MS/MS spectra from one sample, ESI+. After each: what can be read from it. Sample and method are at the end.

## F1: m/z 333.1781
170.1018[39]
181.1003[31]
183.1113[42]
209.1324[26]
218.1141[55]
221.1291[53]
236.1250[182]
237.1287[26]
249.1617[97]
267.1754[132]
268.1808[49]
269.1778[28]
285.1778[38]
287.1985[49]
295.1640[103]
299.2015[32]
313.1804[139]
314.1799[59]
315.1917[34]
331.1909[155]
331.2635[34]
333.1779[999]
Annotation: Ion formula probably C16H26N2NaO4+. RT 218 s.

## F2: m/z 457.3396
86.0940[885]
116.0674[424]
120.0773[399]
169.1305[222]
182.1174[343] C10H16NO2+
185.1624[525] C10H21N2O+
199.1782[376] C11H23N2O+
213.1559[646]
215.1351[209]
227.1727[209] C12H23N2O2+
229.1526[315] C11H21N2O3+
231.1598[199] C13H19N4+
232.1749[225]
245.1861[820] C12H25N2O3+
288.1948[214]
326.2377[368]
341.1718[298]
345.1793[469]
360.1891[308]
385.2320[177]
403.2453[177]
457.3393[999] precursor
Annotation: Likely formula C23H44N4O5 ([M+H]+, ion C23H45N4O5+). This scan alone may not settle the call. RT 218 s.

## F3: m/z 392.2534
83.0841[58] C6H11+
86.0948[334] C5H12N+
120.0800[610] C8H10N+
121.0832[107]
160.0533[58]
179.0909[59]
182.1159[61] C10H16NO2+
204.1496[58]
213.1193[82]
233.1618[754] C14H21N2O+
245.1862[312] C12H25N2O3+
261.1593[999] C15H21N2O2+
262.1624[95]
275.2012[74]
293.2180[64]
319.1613[56] C17H23N2O4+ (C4H11N lost)
331.1394[59]
373.1997[56]
374.1880[56]
374.2347[150]
390.1914[77]
392.2524[451] precursor
Annotation: Tentatively Phe-Leu-Leu, CC(C)CC(NC(=O)C(CC(C)C)NC(=O)C(N)Cc1ccccc1)C(=O)O or a related isomer (C21H33N3O4, [M+H]+). Class: Polypeptides. RT 219 s.
Chance of each structure for C21H33N3O4 [M+H]+: Phe-Leu-Leu, CC(C)CC(NC(=O)C(CC(C)C)NC(=O)C(N)Cc1ccccc1)C(=O)O (0.21) | Phe-Ile-Leu, CCC(C)C(NC(=O)C(N)Cc1ccccc1)C(=O)NC(CC(C)C)C(=O)O (0.09) | Phe-Leu-Ile, CCC(C)C(NC(=O)C(CC(C)C)NC(=O)C(N)Cc1ccccc1)C(=O)O (0.09) | Phe-Ile-Ile, CCC(C)C(NC(=O)C(NC(=O)C(N)Cc1ccccc1)C(C)CC)C(=O)O (0.04) | not listed (0.57)

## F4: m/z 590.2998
86.0935[122]
116.0693[52] C5H10NO2+
120.0775[117]
132.1004[92] C6H14NO2+
155.1149[90]
170.0586[54]
201.1263[51] C14H17O+
203.1232[157]
211.1472[59] C16H19+
213.1229[999] C10H17N2O3+
214.1278[83]
215.1367[79] C10H19N2O3+
217.1291[53] C8H17N4O3+
230.0739[55]
231.1141[101]
321.1495[60] C18H25O3S+
360.1928[49]
573.2961[50]
587.2532[70]
587.8345[50]
588.3280[95]
590.2997[902] precursor
Annotation: Likely formula C29H43N5O6S ([M+H]+, ion C29H44N5O6S+). Class: Polypeptides. This scan alone may not settle the call. RT 219 s.
Chance of each structure for C29H43N5O6S [M+H]+: CSCCC(NC(=O)C(N)C(C)C)C(=O)NC(Cc1ccccc1)C(=O)N1CCCC1C(=O)N1CCCC1C(=O)O (in silico) (0.18) | not listed (0.82)

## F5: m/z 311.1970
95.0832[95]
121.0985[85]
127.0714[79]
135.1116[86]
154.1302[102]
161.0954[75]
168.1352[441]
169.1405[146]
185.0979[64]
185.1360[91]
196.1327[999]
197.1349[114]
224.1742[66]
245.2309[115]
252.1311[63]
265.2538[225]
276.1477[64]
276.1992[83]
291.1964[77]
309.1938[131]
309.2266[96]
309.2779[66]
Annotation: Ion formula probably C16H27N2O4+. RT 223 s.

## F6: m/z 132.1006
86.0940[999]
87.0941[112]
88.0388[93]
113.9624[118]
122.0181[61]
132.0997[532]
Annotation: Ion formula C6H14NO2+; adduct and structure open. RT 224 s.

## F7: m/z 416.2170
86.0931[570]
110.0694[139] C5H8N3+
116.0678[142]
122.0694[107] C6H8N3+
126.0904[702] C7H12NO+
129.0983[104]
154.0849[999] C8H12NO2+
155.0869[155]
167.0889[140]
178.0574[104]
181.1091[95]
195.0848[94]
209.1008[82]
273.1583[99] C16H21N2O2+
284.1734[108] C17H22N3O+
301.1549[432]
305.1929[86]
317.1623[107] C21H21N2O+ (CH9NO4 lost)
331.1863[87]
339.2023[88]
404.2121[135]
416.2203[164] precursor
Annotation: Ion formula probably C22H30N3O5+. This scan alone may not settle the call. RT 224 s.

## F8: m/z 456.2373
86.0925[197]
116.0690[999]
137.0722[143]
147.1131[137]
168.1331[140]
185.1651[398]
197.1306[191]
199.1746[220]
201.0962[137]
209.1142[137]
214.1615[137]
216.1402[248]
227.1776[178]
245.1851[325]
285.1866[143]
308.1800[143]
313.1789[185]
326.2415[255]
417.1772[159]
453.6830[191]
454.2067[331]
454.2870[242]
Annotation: Ion formula probably C26H34NO6+. RT 225 s.

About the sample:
Sample origin: Mus musculus
Instrument: maXis
Antibiotics: none
Method: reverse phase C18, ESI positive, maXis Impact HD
Time: 11 months
Material: feces
Strain: C57Bl/6
Genotype: Iga knockout
Extract: ethanol-water (9:1)
Treatment: high-fat diet
Health: NASH, HCC, no IgA
Title: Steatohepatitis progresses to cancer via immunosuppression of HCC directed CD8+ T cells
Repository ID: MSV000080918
